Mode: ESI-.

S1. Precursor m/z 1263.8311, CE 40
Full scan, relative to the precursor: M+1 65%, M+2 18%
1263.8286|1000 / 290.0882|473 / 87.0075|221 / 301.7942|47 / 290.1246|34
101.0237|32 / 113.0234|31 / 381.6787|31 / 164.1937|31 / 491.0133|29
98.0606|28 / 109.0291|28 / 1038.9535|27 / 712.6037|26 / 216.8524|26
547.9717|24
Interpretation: Ion C65H119N2O21-, likely [M-H]- of C65H120N2O21; structure open. Class: Sphingolipids. A better scan would help confirm this. Retention time: 6.3 min.
Candidates for C65H120N2O21 [M-H]-, with the chance of each: GM3 d18:1/24:0, CCCCCCCCCCCCCC=CC(O)C(COC1OC(CO)C(OC2OC(CO)C(O)C(OC3(C(=O)O)CC(O)C(NC(C)=O)C(C(O)C(O)CO)O3)C2O)C(O)C1O)NC(=O)CCCCCCCCCCCCCCCCCCCCCCC: 23%; GM3 d20:1/22:0, CCCCCCCCCCCCCCCC=CC(O)C(COC1OC(CO)C(OC2OC(CO)C(O)C(OC3(C(=O)O)CC(O)C(NC(C)=O)C(C(O)C(O)CO)O3)C2O)C(O)C1O)NC(=O)CCCCCCCCCCCCCCCCCCCCC: 8%; something else: 69%
Annotated peaks: 1263.8286 precursor; 290.1246 C12H20NO7-; 290.0882 C11H16NO8-; 113.0234 C5H5O3-; 109.0291 C6H5O2-; 101.0237 C4H5O3-; 98.0606 C5H8NO-

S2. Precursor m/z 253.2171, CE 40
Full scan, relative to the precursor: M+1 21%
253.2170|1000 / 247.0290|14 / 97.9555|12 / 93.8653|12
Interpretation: Ion formula probably C16H29O2-. A better scan would help confirm this. Retention time: 6.4 min.

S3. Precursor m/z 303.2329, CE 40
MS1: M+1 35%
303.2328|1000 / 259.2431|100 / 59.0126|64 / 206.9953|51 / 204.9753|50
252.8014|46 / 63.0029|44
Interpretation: Ion formula probably C20H31O2-. May be an in-source fragment. Retention time: 6.4 min.

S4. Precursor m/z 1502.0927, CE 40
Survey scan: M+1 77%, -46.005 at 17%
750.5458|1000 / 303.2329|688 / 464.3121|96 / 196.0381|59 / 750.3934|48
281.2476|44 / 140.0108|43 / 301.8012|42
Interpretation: Ion formula probably C86H155N2O14P2-. This ion alone may not settle the call. Some main peaks are unassigned, so the spectrum may be mixed. Retention time: 6.4 min.

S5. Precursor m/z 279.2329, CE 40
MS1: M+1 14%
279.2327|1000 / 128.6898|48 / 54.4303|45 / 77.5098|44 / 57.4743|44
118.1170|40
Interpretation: Ion formula probably C18H31O2-. A better scan would help confirm this. Retention time: 6.4 min.

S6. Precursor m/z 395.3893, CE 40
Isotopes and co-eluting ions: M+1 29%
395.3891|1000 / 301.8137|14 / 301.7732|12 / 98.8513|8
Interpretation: Ion formula probably C26H51O2-. May be an in-source fragment. Retention time: 6.4 min.

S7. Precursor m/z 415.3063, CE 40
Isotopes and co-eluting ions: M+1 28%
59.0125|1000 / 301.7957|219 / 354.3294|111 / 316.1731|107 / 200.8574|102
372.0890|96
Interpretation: Ion formula probably C23H43O6-. A better scan would help confirm this. Retention time: 6.4 min.

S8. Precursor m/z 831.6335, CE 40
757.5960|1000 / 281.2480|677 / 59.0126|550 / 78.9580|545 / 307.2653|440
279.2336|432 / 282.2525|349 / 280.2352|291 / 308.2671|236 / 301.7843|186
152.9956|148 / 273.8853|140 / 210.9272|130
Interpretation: [M+CH3COO]- of PC O-36:2, C44H86NO7P. The selected precursor is its M+1 isotope peak. Retention time: 6.5 min.

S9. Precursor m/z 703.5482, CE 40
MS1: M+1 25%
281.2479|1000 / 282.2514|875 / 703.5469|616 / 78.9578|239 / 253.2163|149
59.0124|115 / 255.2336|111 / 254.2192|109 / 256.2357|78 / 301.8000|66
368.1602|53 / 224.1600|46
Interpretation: Ion formula C39H77NO7P-; adduct and structure open. The selected precursor is its M+1 isotope peak. Retention time: 6.5 min.

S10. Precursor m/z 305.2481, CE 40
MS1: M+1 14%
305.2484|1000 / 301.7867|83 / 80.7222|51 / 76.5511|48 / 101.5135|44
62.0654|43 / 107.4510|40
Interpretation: Ion formula probably C20H33O2-. A better scan would help confirm this. Retention time: 6.5 min.

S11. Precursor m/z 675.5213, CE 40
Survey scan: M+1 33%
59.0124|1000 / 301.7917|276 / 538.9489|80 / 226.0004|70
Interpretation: Ion formula probably C41H71O7-. Retention time: 6.6 min.

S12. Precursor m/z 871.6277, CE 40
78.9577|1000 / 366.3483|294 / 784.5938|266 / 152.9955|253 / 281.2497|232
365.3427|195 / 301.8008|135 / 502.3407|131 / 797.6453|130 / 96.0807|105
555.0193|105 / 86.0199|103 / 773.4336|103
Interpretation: Ion formula C48H89NO10P-; adduct and structure open. The selected precursor is its M+1 isotope peak. Retention time: 6.6 min.

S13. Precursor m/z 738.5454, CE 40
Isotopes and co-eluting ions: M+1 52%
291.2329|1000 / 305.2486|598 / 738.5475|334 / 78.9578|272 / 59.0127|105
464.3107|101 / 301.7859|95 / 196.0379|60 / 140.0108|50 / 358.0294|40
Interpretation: Ion C42H77NO7P-, likely [M-H]- of C42H78NO7P; structure open. Class: Glycerophospholipids. Retention time: 6.6 min.
Annotated peaks: 738.5475 precursor; 305.2486 C20H33O2-; 291.2329 C19H31O2-; 196.0379 C5H11NO5P-; 140.0108 C2H7NO4P-

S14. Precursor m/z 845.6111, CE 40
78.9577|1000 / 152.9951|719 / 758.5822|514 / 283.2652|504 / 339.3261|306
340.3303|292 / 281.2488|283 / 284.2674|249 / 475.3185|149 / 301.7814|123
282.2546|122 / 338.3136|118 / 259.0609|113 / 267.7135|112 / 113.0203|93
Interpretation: Ion formula C46H87NO10P-; adduct and structure open. The selected precursor is its M+1 isotope peak. Retention time: 6.6 min.

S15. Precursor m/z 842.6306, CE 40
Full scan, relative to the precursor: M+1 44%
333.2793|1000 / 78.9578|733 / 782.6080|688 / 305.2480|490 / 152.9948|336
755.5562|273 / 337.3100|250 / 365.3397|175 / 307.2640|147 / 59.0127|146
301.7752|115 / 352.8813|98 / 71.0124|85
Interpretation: A weak lead: PC O-38:3, C46H88NO7P, [M+HCOO]-. Retention time: 6.6 min.
Annotated peaks: 782.6080 C45H85NO7P- (loss of C2H4O2); 755.5562 C43H80O8P- (loss of C4H9NO); 337.3100 C22H41O2-; 333.2793 C22H37O2-; 307.2640 C20H35O2-; 305.2480 C20H33O2-; 152.9948 C3H6O5P-

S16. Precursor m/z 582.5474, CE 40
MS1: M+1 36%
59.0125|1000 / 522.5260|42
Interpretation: Ion C36H72NO4-, likely [M+CH3COO]- of C34H69NO2; structure open. Retention time: 6.6 min.

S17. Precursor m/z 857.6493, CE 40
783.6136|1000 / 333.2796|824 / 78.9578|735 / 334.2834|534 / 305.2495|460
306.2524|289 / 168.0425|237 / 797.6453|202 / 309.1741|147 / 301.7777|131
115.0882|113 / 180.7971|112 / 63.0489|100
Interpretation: Ion formula C48H91NO9P-; adduct and structure open. The selected precursor is its M+1 isotope peak. Retention time: 6.6 min.

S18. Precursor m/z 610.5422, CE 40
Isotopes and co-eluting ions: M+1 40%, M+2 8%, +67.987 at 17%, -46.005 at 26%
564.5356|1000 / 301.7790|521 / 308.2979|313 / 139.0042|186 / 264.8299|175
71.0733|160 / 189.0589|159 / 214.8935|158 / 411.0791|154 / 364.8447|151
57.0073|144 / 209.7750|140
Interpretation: Ion formula C37H72NO5-; adduct and structure open. Retention time: 6.6 min.

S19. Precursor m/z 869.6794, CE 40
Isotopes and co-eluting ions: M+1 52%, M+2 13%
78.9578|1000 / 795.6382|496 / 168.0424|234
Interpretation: Ion formula C49H94N2O8P-; adduct and structure open. Retention time: 6.7 min.

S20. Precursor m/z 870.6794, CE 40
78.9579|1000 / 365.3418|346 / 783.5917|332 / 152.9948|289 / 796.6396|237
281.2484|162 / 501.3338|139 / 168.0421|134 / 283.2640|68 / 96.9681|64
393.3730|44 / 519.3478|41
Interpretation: Ion formula C49H94N2O8P-; adduct and structure open. Class: Sphingolipids. The selected precursor is its M+1 isotope peak. The spectrum may be mixed. Retention time: 6.7 min.

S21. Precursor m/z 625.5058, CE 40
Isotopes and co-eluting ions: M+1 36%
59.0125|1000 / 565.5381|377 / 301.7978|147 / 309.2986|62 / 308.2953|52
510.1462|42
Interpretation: Ion formula probably C37H69O7-. A better scan would help confirm this. Retention time: 6.7 min.

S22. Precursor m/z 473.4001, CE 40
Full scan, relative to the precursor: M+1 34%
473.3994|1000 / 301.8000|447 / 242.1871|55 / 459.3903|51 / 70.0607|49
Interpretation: Ion formula probably C31H53O3-. A better scan would help confirm this. Retention time: 6.7 min.

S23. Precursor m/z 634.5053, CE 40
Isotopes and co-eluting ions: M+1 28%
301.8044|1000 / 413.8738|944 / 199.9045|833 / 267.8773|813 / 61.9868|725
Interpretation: Likely inorganic or metal-containing ion. Retention time: 6.7 min.

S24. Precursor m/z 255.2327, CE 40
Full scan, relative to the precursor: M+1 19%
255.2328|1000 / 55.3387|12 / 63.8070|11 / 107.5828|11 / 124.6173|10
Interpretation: Ion formula probably C16H31O2-. A better scan would help confirm this. Retention time: 6.8 min.

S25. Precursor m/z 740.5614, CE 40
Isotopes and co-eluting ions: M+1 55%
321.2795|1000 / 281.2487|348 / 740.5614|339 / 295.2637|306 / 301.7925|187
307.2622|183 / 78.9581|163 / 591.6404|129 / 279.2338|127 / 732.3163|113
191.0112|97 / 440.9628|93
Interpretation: Ion C42H79NO7P-, likely [M-H]- of C42H80NO7P; structure open. Retention time: 6.8 min.
Annotated peaks: 740.5614 precursor; 321.2795 C21H37O2-; 295.2637 C19H35O2-; 281.2487 C18H33O2-; 191.0112 C6H8O5P-; 78.9581 O3P-

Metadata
Species: Homo sapiens; Rickettsia parkeri
MS platform: Thermo Q Exactive HF hybrid Orbitrap
Study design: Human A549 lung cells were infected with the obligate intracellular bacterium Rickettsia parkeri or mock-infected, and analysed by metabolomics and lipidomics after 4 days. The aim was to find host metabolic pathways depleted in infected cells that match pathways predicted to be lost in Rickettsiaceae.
Treatment: Rickettsia parkeri infection
Strain: A549
Time: 4 days
Material: A549 cells
Dataset: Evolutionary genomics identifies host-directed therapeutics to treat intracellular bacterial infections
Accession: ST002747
